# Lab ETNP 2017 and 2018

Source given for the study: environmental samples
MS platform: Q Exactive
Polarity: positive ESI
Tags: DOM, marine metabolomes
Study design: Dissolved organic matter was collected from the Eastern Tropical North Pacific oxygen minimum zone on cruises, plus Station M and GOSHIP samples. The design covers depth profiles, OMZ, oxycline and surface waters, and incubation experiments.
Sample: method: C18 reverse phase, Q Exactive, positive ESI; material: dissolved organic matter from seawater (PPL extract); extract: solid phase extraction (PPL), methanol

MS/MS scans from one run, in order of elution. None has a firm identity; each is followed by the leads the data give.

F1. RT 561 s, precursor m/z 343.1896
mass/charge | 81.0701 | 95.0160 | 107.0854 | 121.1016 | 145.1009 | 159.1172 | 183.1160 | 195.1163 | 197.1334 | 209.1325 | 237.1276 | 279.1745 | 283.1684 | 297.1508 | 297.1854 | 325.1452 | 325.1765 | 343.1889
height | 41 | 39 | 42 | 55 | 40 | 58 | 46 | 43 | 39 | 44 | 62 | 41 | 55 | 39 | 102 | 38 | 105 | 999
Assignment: Best ion formula, uncertain: C21H27O4+. This scan alone may not settle the call.
Annotated peaks: 343.1889: precursor; 297.1854: C20H25O2+ (loss of CH2O2); 279.1745: C20H23O+ (loss of CH2O2 + H2O); 237.1276: C17H17O+ (loss of C4H10O3); 209.1325: C16H17+ (loss of C5H10O4); 197.1334: C15H17+ (loss of C6H10O4); 195.1163: C15H15+ (loss of C6H12O4); 183.1160: C14H15+ (loss of C7H12O4); 159.1172: C12H15+ (loss of C9H12O4); 145.1009: C11H13+ (loss of C10H14O4); 121.1016: C9H13+; 107.0854: C8H11+; 81.0701: C6H9+

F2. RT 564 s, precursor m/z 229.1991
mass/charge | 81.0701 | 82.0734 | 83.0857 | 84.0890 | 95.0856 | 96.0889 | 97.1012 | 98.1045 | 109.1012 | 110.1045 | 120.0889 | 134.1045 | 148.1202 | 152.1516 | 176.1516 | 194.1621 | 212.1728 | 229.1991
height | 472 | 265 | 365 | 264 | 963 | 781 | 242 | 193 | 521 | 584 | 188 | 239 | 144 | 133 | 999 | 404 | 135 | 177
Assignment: Composition C13H26NO2+; not identified further. The selected precursor is its M+1 isotope peak.

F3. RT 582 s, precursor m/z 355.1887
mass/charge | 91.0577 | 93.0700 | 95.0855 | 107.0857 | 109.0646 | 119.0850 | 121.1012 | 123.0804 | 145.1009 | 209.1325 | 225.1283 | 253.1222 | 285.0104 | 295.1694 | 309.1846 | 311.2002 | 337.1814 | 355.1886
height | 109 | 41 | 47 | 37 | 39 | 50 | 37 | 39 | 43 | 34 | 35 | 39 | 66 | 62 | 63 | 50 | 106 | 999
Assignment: Best ion formula, uncertain: C20H28NaO4+. Another ion of the same compound would help confirm this.
Annotated peaks: 355.1886: precursor; 295.1694: C20H23O2+ (loss of H5NaO2); 253.1222: C17H17O2+ (loss of C3H11NaO2); 225.1283: C16H17O+ (loss of C4H11NaO3); 209.1325: C16H17+ (loss of C4H11NaO4); 145.1009: C11H13+; 123.0804: C8H11O+; 121.1012: C9H13+; 119.0850: C9H11+; 109.0646: C7H9O+; 107.0857: C8H11+; 95.0855: C7H11+; 93.0700: C7H9+

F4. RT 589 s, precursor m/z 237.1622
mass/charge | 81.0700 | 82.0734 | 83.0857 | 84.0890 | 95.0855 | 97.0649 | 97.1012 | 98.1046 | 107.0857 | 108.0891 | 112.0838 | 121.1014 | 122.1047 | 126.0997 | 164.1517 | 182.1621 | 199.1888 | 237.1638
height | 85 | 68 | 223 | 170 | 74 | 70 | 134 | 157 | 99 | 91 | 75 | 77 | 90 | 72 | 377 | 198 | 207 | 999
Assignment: Low-mass fragments fit 121.1014 C9H13+, 107.0857 C8H11+, 97.1012 C7H13+, 95.0855 C7H11+, 83.0857 C6H11+, 81.0700 C6H9+. No confident formula. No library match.

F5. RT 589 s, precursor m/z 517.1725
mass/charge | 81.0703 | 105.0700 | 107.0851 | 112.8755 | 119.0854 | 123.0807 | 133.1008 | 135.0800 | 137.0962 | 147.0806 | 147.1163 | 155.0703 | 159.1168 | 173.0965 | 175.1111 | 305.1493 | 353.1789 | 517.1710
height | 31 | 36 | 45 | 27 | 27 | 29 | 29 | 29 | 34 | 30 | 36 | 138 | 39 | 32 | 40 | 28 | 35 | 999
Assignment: Low-mass fragments fit 159.1168 C12H15+, 155.0703 C8H11O3+, 137.0962 C9H13O+, 133.1008 C10H13+, 123.0807 C8H11O+, 119.0854 C9H11+, 105.0700 C8H9+, 81.0703 C6H9+. No confident formula. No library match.

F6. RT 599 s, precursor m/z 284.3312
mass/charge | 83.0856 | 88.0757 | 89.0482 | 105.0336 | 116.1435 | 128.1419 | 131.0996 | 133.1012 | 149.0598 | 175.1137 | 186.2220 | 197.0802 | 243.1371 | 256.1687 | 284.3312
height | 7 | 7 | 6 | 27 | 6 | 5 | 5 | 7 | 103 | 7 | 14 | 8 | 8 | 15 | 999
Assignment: Best ion formula, uncertain: C19H42N+. This scan alone may not settle the call.

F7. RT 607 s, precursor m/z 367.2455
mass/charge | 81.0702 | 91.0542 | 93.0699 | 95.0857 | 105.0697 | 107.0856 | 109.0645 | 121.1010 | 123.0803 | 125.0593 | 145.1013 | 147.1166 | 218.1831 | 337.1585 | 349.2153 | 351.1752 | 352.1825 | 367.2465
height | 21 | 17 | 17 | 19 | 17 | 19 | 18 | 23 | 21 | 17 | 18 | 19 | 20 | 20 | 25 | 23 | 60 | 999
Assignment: Composition C19H36NaO5+; not identified further. Another ion of the same compound would help confirm this.
Annotated peaks: 367.2465: precursor; 147.1166: C11H15+; 145.1013: C11H13+; 125.0593: C7H9O2+; 123.0803: C8H11O+; 121.1010: C9H13+; 109.0645: C7H9O+; 107.0856: C8H11+; 105.0697: C8H9+; 95.0857: C7H11+; 93.0699: C7H9+; 91.0542: C7H7+; 81.0702: C6H9+

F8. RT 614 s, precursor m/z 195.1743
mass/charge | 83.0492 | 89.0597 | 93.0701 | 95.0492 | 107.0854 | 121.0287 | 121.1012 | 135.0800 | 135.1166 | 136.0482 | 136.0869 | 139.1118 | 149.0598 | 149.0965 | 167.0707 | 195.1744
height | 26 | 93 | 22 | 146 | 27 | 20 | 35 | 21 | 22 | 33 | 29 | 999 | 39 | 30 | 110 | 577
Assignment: Ion C13H23O+, likely [M+H]+ of C13H22O; structure open.
Annotated peaks: 195.1744: precursor; 139.1118: C9H15O+ (loss of C4H8); 95.0492: C6H7O+ (loss of C7H16)

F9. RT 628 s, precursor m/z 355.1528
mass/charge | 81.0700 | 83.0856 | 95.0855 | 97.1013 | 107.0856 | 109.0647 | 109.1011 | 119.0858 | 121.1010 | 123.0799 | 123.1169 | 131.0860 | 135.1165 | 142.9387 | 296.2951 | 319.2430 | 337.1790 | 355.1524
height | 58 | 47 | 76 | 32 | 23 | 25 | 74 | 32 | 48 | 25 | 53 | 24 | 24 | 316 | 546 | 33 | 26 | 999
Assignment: Low-mass fragments fit 123.1169 C9H15+, 121.1010 C9H13+, 119.0858 C9H11+, 109.1011 C8H13+, 97.1013 C7H13+, 95.0855 C7H11+, 83.0856 C6H11+, 81.0700 C6H9+. No confident formula. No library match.

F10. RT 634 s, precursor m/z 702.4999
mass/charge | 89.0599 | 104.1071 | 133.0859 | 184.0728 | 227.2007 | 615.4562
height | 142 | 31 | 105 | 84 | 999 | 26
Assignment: Likely CCCCCCCCCCCC(=O)OCCOCCOCCOCCOCCOCCOCCOCCOCCOCCOCCO or a close isomer (C34H68O13, [M+NH4]+). Class: Fatty Acyls.
Annotated peaks: 227.2007: C14H27O2+; 133.0859: C6H13O3+; 89.0599: C4H9O2+
Possible structures for C34H68O13 [M+NH4]+ (probability): CCCCCCCCCCCC(=O)OCCOCCOCCOCCOCCOCCOCCOCCOCCOCCOCCO (0.74); not listed (0.26)

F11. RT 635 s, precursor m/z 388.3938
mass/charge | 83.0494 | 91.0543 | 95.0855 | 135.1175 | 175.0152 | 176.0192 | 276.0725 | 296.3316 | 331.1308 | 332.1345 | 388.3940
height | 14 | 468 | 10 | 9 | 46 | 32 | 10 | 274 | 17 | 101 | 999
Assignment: Likely N-Benzyldimethylstearyl ammonium, CCCCCCCCCCCCCCCCCC[N+](C)(C)Cc1ccccc1 or a close isomer (C27H50N, [M]+). Class: Benzene and substituted derivatives. This scan alone may not settle the call.
Annotated peaks: 388.3940: precursor; 296.3316: C20H42N+ (loss of C7H8); 91.0543: C7H7+
Possible structures for C27H50N [M]+ (probability): N-Benzyldimethylstearyl ammonium, CCCCCCCCCCCCCCCCCC[N+](C)(C)Cc1ccccc1 (0.88); not listed (0.12)

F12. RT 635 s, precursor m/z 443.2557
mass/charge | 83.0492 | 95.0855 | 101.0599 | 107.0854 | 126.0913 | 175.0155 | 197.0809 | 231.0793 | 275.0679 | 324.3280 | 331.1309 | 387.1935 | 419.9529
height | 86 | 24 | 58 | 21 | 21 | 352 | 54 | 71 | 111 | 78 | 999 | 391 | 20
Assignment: Losses from the precursor: C4H8 to 387.1935. Formula candidates: C23H40O6P+ (74% of fragment height). Top candidate: [M+H]+ of C23H39O6P. If C23H40O6P+: peaks explained: 387.1935 C19H32O6P+, 331.1309 C15H24O6P+, 275.0679 C11H16O6P+, 175.0155 C6H8O4P+, 101.0599 C5H9O2+, 83.0492 C5H7O+. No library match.

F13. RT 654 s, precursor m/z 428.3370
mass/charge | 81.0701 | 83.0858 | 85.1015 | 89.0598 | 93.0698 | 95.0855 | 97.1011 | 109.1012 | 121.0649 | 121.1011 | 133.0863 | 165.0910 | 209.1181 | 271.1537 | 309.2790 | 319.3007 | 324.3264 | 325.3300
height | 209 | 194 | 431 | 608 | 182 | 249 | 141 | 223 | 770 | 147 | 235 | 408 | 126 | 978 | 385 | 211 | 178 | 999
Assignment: Ion C24H46NO5+, likely [M+NH4]+ of C24H42O5; structure open.
Annotated peaks: 324.3264: C21H42NO+ (loss of C3H4O4); 319.3007: C22H39O+ (loss of C2H7NO4); 309.2790: C20H37O2+ (loss of C4H9NO3); 271.1537: C14H23O5+ (loss of C10H23N); 209.1181: C12H17O3+; 165.0910: C10H13O2+; 121.1011: C9H13+; 121.0649: C8H9O+; 109.1012: C8H13+; 97.1011: C7H13+; 95.0855: C7H11+; 93.0698: C7H9+; 85.1015: C6H13+; 83.0858: C6H11+; 81.0701: C6H9+

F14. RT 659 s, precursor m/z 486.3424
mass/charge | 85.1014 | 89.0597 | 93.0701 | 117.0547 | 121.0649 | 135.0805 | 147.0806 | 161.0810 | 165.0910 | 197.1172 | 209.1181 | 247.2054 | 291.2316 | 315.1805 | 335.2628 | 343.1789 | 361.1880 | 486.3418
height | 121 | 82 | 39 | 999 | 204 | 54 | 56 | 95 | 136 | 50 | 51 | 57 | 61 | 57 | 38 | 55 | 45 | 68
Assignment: [M+NH4]+ of C26H44O7; a weak lead is CCCCCCCCCc1ccc(OCCOCCOCCOCCOCC(=O)OC)cc1 or something close to it.
Annotated peaks: 486.3418: precursor; 315.1805: C16H27O6+ (loss of C10H21NO); 291.2316: C19H31O2+ (loss of C7H17NO5); 247.2054: C17H27O+; 209.1181: C12H17O3+; 197.1172: C11H17O3+; 165.0910: C10H13O2+; 161.0810: C7H13O4+; 147.0806: C10H11O+; 135.0805: C9H11O+; 121.0649: C8H9O+; 117.0547: C5H9O3+; 85.1014: C6H13+

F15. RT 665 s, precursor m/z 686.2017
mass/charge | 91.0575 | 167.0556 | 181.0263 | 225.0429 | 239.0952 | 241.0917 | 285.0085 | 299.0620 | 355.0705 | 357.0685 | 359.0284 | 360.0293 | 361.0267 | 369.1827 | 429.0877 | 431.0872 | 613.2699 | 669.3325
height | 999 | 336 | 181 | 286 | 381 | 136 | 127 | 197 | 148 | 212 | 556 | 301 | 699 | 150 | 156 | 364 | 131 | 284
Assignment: No confident formula. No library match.

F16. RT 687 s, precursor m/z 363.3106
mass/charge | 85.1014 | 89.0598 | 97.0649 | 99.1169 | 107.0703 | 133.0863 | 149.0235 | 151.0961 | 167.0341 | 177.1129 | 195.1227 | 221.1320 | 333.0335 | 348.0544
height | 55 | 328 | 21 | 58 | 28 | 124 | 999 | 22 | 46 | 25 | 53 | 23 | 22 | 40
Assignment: Ion C20H43O5+, likely [M+H]+ of C20H42O5; structure open.

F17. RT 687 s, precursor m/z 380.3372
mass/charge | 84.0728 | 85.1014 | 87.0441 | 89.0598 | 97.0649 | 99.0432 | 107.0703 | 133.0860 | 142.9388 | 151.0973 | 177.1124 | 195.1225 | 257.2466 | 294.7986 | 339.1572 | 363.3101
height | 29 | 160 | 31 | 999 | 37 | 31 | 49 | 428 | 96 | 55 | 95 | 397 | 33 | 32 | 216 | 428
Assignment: Likely 3,6,9,12-Tetraoxatetracosan-1-ol, CCCCCCCCCCCCOCCOCCOCCOCCO or a close isomer (C20H42O5, [M+NH4]+). Class: Organooxygen compounds.
Annotated peaks: 363.3101: C20H43O5+ (loss of NH3); 195.1225: C8H19O5+ (loss of C12H27N); 151.0973: C6H15O4+; 107.0703: C4H11O3+; 85.1014: C6H13+
Possible structures for C20H42O5 [M+NH4]+ (probability): 3,6,9,12-Tetraoxatetracosan-1-ol, CCCCCCCCCCCCOCCOCCOCCOCCO (0.81); 2-[2-[2-[2-(3-methylundecoxy)ethoxy]ethoxy]ethoxy]ethanol, CCCCCCCCC(C)CCOCCOCCOCCOCCO (0.06); not listed (0.13)

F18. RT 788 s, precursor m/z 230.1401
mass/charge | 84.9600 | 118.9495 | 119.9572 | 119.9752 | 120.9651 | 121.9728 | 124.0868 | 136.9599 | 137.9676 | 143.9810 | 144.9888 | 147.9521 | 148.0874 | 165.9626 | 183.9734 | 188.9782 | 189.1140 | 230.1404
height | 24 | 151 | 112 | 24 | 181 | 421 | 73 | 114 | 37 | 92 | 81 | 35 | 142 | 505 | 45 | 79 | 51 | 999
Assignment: Best ion formula, uncertain: C12H16N5+. Another ion of the same compound would help confirm this. Some main peaks are unassigned, so the spectrum may be mixed.
